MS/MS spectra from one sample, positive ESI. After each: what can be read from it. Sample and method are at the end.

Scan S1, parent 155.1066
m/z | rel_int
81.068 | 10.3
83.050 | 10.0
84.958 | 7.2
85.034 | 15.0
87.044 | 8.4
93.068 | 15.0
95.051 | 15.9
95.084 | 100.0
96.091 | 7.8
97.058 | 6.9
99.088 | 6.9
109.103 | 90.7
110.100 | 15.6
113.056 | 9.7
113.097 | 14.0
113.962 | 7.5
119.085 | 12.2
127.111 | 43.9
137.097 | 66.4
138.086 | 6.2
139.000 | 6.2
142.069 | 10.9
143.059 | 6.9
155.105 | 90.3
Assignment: Mass differences fit H2O to 137.097, CO to 127.111, C2H2O to 113.097, C2H4O2 to 95.084. By mass alone: 87.044 C4H7O2+. Eluted at 205 s.

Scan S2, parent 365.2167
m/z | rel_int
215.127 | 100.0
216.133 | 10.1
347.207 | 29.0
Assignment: Best ion formula, uncertain: C17H33O8+. Another ion of the same compound would help confirm this. Eluted at 206 s.
Fragment ions: 215.127: C11H19O4+ | 347.207: C17H31O7+

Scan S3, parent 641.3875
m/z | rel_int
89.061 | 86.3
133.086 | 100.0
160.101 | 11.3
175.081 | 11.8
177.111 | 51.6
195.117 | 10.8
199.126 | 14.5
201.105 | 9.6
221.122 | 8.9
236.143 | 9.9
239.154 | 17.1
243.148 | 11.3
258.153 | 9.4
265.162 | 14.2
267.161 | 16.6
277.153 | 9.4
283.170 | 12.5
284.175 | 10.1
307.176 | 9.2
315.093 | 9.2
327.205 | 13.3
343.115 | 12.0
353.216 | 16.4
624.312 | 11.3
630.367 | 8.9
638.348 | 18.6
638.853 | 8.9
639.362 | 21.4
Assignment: Best ion formula, uncertain: C34H57O11+. A better scan would help confirm this. Eluted at 206 s.

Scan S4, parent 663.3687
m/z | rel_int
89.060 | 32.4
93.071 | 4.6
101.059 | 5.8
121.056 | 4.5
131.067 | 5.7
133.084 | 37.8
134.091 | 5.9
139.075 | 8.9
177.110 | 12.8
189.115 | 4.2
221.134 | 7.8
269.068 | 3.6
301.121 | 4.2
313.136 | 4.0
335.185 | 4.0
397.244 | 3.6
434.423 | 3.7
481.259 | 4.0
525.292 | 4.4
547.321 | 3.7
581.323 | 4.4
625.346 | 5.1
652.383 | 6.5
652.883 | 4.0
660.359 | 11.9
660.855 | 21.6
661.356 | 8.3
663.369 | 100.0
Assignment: Best ion formula, uncertain: C34H56NaO11+. Another ion of the same compound would help confirm this. Eluted at 206 s.

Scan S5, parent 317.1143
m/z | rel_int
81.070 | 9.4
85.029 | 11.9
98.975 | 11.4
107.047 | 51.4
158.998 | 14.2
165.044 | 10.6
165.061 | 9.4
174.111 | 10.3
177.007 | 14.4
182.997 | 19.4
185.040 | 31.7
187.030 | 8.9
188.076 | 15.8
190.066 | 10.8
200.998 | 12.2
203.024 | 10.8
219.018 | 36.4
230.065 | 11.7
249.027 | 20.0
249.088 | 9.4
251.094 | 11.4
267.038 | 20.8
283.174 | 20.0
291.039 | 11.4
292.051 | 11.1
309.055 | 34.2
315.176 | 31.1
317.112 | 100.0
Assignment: Best ion formula, uncertain: C19H18NaO3+. Another ion of the same compound would help confirm this. Some main peaks are unassigned, so the spectrum may be mixed. Eluted at 207 s.

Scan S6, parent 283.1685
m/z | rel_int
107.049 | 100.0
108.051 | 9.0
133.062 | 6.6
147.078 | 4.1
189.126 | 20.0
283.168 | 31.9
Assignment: Composition C19H23O2+; not identified further. A better scan would help confirm this. Eluted at 208 s.
Fragment ions: 107.049: C7H7O+ | 189.126: C13H17O+ | 283.168: C19H23O2+ (precursor)

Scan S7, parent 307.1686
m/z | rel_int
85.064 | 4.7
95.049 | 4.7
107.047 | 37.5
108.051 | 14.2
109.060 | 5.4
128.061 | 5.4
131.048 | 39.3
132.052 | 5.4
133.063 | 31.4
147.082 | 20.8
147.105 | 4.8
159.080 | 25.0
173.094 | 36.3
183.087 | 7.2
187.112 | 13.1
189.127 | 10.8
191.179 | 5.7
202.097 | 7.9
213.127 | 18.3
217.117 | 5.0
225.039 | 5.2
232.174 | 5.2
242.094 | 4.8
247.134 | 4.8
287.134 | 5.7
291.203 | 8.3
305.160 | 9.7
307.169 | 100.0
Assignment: Composition C21H23O2+; not identified further. Possibly formed in the source. Eluted at 208 s.

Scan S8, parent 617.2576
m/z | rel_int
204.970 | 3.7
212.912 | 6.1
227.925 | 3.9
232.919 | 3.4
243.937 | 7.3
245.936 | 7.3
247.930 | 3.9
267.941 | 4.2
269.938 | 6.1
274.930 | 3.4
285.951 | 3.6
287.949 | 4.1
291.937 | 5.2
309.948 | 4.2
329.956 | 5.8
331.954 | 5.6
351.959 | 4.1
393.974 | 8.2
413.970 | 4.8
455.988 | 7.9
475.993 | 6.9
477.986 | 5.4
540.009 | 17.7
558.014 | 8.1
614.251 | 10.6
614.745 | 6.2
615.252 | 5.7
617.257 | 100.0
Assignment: Best ion formula, uncertain: C30H42NaO12+. A better scan would help confirm this. Eluted at 208 s.

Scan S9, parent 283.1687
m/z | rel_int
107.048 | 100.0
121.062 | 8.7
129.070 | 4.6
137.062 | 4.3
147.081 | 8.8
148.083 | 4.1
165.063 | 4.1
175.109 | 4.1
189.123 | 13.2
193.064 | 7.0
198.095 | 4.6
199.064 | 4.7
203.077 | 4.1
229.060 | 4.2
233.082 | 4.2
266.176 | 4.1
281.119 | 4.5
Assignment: Best ion formula, uncertain: C19H23O2+. A better scan would help confirm this. Eluted at 209 s.

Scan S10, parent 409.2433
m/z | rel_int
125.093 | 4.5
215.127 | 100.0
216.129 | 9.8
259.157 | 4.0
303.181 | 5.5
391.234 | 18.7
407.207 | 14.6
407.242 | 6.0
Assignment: [M+H]+ of C19H36O9; a weak lead is C#CCOCCOCCOCCOCCOCCOCCOCCOCCO or something close to it. A better scan would help confirm this. Eluted at 211 s.
Structure candidates for C19H36O9 [M+H]+, most likely first: 35% C#CCOCCOCCOCCOCCOCCOCCOCCOCCO | 5% CC(C)=CC(=O)OCCOCCOCCOCCOCCOCCOCCO | 60% none of these
Fragment ions: 215.127: C11H19O4+ | 303.181: C15H27O6+ | 391.234: C19H35O8+

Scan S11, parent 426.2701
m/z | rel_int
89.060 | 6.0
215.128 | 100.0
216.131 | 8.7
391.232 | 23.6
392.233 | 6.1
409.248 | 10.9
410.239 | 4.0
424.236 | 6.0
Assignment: Likely formula C19H36O9 ([M+NH4]+, ion C19H40NO9+). A better scan would help confirm this. Eluted at 212 s.
Structure candidates for C19H36O9 [M+NH4]+, most likely first: 16% O=C(O)CCCCCCCC(=O)OCCOCCOCCOCCOCCO (in silico) | 84% none of these
Fragment ions: 89.060: C4H9O2+ | 215.128: C11H19O4+ | 391.232: C19H35O8+ | 410.239: C18H36NO9+

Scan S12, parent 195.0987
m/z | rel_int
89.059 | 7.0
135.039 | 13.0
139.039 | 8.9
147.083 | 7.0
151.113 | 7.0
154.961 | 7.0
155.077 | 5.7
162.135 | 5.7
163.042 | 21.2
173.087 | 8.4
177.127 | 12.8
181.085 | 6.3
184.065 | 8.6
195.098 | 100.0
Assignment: Best ion formula, uncertain: C9H16NaO3+. A better scan would help confirm this. Eluted at 212 s.

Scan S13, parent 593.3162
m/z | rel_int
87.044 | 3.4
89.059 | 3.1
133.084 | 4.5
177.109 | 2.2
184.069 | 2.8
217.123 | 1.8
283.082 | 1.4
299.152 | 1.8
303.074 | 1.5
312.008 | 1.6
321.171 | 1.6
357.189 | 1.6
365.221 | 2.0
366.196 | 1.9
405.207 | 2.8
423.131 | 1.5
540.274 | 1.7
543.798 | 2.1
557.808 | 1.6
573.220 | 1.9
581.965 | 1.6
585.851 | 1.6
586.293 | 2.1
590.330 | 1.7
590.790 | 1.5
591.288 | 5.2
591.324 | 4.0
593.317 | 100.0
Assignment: By mass alone: 89.059 C4H9O2+, 87.044 C4H7O2+. Often a marker: 89.059 (polyethylene glycol unit); isomers are possible. Eluted at 213 s.

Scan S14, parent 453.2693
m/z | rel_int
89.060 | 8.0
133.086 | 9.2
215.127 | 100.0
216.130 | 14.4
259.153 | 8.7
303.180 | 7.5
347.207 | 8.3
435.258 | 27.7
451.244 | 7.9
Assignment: Likely formula C21H40O10 ([M+H]+, ion C21H41O10+). Eluted at 214 s.
Structure candidates for C21H40O10 [M+H]+, most likely first: 20% O=C(O)CCCCCCCC(=O)OCCOCCOCCOCCOCCOCCO (in silico) | 80% none of these
Fragment ions: 89.060: C4H9O2+ | 133.086: C6H13O3+ | 215.127: C11H19O4+ | 259.153: C13H23O5+ | 303.180: C15H27O6+ | 347.207: C17H31O7+ | 435.258: C21H39O9+

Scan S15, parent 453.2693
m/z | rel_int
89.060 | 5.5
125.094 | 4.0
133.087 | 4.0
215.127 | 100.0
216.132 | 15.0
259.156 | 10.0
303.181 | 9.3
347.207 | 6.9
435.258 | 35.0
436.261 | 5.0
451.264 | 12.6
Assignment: Likely formula C21H40O10 ([M+H]+, ion C21H41O10+). A better scan would help confirm this. Eluted at 215 s.
Structure candidates for C21H40O10 [M+H]+, most likely first: 15% O=C(O)CCCCCCCC(=O)OCCOCCOCCOCCOCCOCCO (in silico) | 85% none of these
Fragment ions: 89.060: C4H9O2+ | 215.127: C11H19O4+ | 303.181: C15H27O6+ | 347.207: C17H31O7+ | 435.258: C21H39O9+
